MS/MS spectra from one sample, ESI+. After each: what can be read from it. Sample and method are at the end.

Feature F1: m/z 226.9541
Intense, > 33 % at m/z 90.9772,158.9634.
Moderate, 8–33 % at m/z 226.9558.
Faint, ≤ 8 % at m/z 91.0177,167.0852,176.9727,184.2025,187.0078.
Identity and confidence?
Reads as salt cluster ion (C3HO4F3Na3+). A better scan would help confirm this. Confidence 0.93. Retention 593 s.

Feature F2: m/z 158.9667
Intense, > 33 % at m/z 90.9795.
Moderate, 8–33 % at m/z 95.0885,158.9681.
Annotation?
Reads as salt cluster ion (C2H2O4Na3+). A better scan would help confirm this. Confidence 0.93. Retention 547 s.

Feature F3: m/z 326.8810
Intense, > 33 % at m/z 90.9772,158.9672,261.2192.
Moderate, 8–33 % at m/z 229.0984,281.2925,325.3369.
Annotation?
Likely inorganic or metal-containing ion. A better scan would help confirm this. Confidence 0.72. Retention 545 s.

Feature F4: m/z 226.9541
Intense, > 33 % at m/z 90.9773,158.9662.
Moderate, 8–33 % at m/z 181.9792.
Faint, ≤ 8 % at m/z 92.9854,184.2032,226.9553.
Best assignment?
Reads as salt cluster ion (C3H3O6Na4+). A better scan would help confirm this. Confidence 0.90. Retention 558 s.

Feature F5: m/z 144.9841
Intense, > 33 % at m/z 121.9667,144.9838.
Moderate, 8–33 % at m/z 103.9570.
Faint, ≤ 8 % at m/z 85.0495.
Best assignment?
Ion formula C5H2N2NaS+; adduct and structure open. A better scan would help confirm this. Much of the strong signal is not assigned to this ion. Retention 581 s.

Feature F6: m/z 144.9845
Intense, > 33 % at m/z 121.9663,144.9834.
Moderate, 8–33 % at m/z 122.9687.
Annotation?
Tentative composition C5H2N2NaS+. A better scan would help confirm this. Much of the strong signal is not assigned to this ion. Retention 529 s.

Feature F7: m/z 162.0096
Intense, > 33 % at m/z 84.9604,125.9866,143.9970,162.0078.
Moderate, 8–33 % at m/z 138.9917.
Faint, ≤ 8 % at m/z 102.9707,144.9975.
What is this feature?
Likely inorganic or metal-containing ion. Confidence 0.80. Retention 601 s.

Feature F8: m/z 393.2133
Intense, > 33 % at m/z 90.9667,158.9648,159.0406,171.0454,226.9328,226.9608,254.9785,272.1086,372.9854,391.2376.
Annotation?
Tentative composition C16H34NaO9+. Another ion of the same compound would help confirm this. Retention 583 s.

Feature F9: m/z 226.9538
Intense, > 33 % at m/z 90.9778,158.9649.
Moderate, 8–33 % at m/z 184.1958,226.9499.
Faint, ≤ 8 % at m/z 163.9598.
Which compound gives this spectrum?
Likely inorganic or metal-containing ion. Confidence 0.80. Retention 559 s.

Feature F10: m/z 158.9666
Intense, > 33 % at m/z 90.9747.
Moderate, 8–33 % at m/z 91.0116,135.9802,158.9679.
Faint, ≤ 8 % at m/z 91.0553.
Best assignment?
Reads as salt cluster ion (C2H2O4Na3+). A better scan would help confirm this. Confidence 0.93. Retention 588 s.

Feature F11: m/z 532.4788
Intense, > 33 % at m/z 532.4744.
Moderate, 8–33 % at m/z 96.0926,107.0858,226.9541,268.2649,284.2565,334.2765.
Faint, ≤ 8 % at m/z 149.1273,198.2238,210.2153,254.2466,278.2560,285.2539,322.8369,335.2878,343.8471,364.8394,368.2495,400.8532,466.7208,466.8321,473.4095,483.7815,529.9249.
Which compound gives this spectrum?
Losses from the precursor: C3H9N to 473.4095. By mass alone: 149.1273 C6H17N2O2+. Retention 595 s.

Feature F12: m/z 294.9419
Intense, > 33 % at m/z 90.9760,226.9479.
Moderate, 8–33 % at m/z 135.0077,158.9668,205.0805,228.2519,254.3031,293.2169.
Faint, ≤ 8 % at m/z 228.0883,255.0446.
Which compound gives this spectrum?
Likely inorganic or metal-containing ion. Confidence 0.80. Retention 581 s.

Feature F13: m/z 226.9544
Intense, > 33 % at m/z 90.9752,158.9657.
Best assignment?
Reads as salt cluster ion (C3HO4F3Na3+). A better scan would help confirm this. Confidence 0.94. Retention 562 s.

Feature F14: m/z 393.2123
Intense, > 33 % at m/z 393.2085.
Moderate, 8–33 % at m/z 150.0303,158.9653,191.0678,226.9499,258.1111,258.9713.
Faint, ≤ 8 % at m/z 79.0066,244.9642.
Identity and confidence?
Tentative composition C16H34NaO9+. Another ion of the same compound would help confirm this. Retention 584 s.

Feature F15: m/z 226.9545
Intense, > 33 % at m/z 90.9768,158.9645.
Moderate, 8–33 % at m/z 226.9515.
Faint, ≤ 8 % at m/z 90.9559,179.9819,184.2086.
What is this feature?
Reads as salt cluster ion (C3HO4F3Na3+). A better scan would help confirm this. Confidence 0.93. Retention 592 s.

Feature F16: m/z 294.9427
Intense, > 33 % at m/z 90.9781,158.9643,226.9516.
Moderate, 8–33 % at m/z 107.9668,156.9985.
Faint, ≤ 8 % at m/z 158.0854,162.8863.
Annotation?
Reads as salt cluster ion (C4O4F6Na3+). Confidence 0.97. Retention 583 s.

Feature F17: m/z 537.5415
Intense, > 33 % at m/z 282.2777 [C18H36NO+],537.5342 [C34H69N2O2+ (precursor)].
Moderate, 8–33 % at m/z 281.2970 [C18H37N2+],282.3166 [C19H40N+],283.2817,299.3068 [C18H39N2O+].
Faint, ≤ 8 % at m/z 300.3110,310.3104,334.2831,444.7774,488.7859,535.8464.
What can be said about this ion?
Tentatively N-[2-(hexadecanoylamino)ethyl]hexadecanamide, CCCCCCCCCCCCCCCC(=O)NCCNC(=O)CCCCCCCCCCCCCCC or a related isomer (C34H68N2O2, [M+H]+). Class: Fatty Acyls. Confidence 0.64. Retention 534 s.
Ranked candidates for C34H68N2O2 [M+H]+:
- 0.64 N-[2-(hexadecanoylamino)ethyl]hexadecanamide, CCCCCCCCCCCCCCCC(=O)NCCNC(=O)CCCCCCCCCCCCCCC
- 0.36 not listed

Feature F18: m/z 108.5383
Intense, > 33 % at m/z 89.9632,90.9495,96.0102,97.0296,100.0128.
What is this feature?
Likely inorganic or metal-containing ion. A better scan would help confirm this. Confidence 0.73. Retention 600 s.

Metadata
Organism: Homo sapiens
MS platform: maXis
Study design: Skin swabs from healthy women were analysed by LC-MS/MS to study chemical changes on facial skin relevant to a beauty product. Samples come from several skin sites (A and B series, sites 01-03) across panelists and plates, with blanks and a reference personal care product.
Material: facial skin swab
Method: C18 reverse phase, ESI positive, maXis
Clinical group: healthy
Extract: ethanol-water 1:1
Title: Shiseido skin samples
Repository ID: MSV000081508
